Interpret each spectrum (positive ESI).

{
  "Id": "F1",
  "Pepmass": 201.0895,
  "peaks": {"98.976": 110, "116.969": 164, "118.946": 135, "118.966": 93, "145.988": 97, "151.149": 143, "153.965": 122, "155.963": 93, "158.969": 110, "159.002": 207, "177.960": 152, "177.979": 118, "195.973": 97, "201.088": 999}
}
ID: The ion is C11H14NaO2+. Another ion of the same compound would help confirm this. Observed at 159 s.

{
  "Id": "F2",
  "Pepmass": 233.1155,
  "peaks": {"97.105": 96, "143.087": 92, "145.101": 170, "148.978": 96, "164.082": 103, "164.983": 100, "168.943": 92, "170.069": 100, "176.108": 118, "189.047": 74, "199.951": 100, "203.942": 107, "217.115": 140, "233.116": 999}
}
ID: The ion is C12H18NaO3+. Another ion of the same compound would help confirm this. Observed at 162 s.

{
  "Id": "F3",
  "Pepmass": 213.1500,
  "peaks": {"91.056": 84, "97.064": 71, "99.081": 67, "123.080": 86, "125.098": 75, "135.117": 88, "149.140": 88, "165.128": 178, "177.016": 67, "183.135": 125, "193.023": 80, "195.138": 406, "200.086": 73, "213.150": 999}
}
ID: Best ion formula, uncertain: C12H21O3+. This scan alone may not settle the call. Observed at 147 s.

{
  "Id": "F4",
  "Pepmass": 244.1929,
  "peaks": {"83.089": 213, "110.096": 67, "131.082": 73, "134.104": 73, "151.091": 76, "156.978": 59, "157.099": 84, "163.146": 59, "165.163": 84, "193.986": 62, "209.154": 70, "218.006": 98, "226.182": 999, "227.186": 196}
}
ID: Neutral losses: H2O to 226.182. Observed at 167 s.

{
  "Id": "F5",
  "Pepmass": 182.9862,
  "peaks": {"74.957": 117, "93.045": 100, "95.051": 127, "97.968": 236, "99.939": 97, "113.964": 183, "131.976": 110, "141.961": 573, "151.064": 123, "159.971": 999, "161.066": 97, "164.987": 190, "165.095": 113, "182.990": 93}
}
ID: Reads as inorganic or metal-containing ion. (p = 0.80). Observed at 157 s.

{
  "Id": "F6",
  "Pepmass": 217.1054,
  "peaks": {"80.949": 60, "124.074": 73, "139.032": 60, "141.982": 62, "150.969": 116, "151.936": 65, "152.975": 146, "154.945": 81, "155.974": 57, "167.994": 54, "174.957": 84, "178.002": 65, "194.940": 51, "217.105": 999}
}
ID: Best ion formula, uncertain: C9H14N4NaO+. This scan alone may not settle the call. Observed at 179 s.

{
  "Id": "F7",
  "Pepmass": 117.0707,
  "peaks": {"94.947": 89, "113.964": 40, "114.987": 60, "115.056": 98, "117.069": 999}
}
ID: The ion is C9H9+. This scan alone may not settle the call. Observed at 163 s.

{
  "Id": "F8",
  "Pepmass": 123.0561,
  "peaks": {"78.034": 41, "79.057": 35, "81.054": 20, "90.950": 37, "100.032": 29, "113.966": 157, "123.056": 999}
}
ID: Best ion formula, uncertain: C6H7N2O+. This scan alone may not settle the call. Observed at 152 s.

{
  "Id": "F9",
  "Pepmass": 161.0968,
  "peaks": {"113.956": 54, "115.979": 63, "118.963": 66, "128.063": 200, "129.070": [736, "C10H9+"], "131.088": 360, "132.968": 66, "143.086": [54, "C11H11+"], "147.990": 31, "155.062": 61, "161.097": [999, "C11H13O+ (precursor)"]}
}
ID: Ion C11H13O+, likely [M+H]+ of C11H12O; structure open. This scan alone may not settle the call. (p = 0.85). Observed at 158 s.

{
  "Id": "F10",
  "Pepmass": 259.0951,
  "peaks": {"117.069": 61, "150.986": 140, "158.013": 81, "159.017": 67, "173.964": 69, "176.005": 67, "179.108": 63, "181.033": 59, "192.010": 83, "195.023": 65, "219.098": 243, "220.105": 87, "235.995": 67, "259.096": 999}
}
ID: Best ion formula, uncertain: C13H16NaO4+. This scan alone may not settle the call. Observed at 140 s.

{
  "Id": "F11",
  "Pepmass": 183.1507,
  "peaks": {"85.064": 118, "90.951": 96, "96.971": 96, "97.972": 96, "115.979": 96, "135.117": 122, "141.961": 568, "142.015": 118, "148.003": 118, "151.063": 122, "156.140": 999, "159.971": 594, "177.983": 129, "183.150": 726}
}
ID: The ion is C10H19N2O+. This scan alone may not settle the call. Some main peaks are unassigned, so the spectrum may be mixed. Observed at 153 s.

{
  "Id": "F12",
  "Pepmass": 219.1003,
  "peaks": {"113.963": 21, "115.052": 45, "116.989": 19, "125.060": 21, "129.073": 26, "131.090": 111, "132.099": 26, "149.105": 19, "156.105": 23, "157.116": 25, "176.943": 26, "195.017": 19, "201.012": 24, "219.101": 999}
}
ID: Best ion formula, uncertain: C13H15O3+. This scan alone may not settle the call. Observed at 138 s.

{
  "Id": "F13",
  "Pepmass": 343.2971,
  "peaks": {"136.936": 21, "164.927": 34, "175.012": 19, "182.956": 21, "183.168": 22, "240.232": [999, "C15H30NO+"], "241.116": 23, "241.236": 206, "253.101": 19, "260.115": 21, "296.868": 19, "302.957": 20, "320.085": 23, "343.293": [165, "C19H39N2O3+ (precursor)"]}
}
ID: The ion is C19H39N2O3+. This scan alone may not settle the call. (p = 0.97). Observed at 183 s.

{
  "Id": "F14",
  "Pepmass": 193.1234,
  "peaks": {"119.086": [73, "C9H11+"], "128.063": 152, "131.085": [999, "C10H11+"], "133.068": 70, "143.087": 847, "146.023": 73, "161.097": [246, "C11H13O+"], "162.051": 76, "168.136": 82, "170.947": 76, "173.054": 128, "182.056": 103, "183.024": 70, "193.126": 85}
}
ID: The ion is C12H17O2+. This scan alone may not settle the call. (p = 0.95). Observed at 161 s.

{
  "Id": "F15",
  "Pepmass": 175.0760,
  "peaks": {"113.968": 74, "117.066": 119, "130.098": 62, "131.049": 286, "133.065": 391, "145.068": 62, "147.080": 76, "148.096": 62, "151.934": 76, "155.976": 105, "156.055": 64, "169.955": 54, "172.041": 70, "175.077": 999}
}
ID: Neutral losses: CO to 147.080, C2H2O to 133.065. Observed at 148 s.

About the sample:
MS platform: maXis
Run type: blank
Data set: CalTech murine model autism study
Keywords: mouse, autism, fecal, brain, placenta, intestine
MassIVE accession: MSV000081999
